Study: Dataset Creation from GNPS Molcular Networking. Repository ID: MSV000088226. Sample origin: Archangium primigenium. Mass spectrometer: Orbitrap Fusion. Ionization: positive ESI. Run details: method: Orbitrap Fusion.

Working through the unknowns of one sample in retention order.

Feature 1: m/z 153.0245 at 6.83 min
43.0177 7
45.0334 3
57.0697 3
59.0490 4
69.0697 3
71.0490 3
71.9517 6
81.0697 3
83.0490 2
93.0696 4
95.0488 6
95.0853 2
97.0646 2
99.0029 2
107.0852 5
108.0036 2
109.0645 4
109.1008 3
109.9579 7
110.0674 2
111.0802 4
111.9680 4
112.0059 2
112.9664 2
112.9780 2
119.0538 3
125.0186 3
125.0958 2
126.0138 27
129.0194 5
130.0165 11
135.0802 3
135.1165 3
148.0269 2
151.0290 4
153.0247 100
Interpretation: Precursor loses HCN to 126.0138.

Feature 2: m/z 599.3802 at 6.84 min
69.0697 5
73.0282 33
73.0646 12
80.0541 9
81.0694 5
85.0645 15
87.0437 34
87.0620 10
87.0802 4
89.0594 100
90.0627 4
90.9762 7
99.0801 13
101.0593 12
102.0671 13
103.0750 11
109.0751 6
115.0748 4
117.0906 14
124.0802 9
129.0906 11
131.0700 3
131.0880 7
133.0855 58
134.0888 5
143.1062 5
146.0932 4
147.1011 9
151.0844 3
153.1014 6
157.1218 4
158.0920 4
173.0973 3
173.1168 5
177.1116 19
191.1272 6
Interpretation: By mass alone: 153.1014 C8H13N2O+, 147.1011 C7H15O3+, 143.1062 C8H15O2+, 129.0906 C7H13O2+, 117.0906 C6H13O2+, 103.0750 C5H11O2+, 101.0593 C5H9O2+, 99.0801 C6H11O+, 89.0594 C4H9O2+, 87.0437 C4H7O2+, 85.0645 C5H9O+, 73.0646 C4H9O+, 73.0282 C3H5O2+. Formula candidates: C29H59O10S+ (score 0.08, explains 86%).

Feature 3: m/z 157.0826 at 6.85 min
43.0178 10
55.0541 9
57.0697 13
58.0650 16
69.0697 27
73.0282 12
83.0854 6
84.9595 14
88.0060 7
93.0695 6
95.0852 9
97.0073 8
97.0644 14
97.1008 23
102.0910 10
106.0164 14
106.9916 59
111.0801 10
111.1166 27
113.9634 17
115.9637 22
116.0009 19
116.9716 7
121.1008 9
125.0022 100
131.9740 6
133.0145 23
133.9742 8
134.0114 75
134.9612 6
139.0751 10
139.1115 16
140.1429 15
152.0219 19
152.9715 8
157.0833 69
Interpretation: By mass alone: 57.0697 C4H9+.
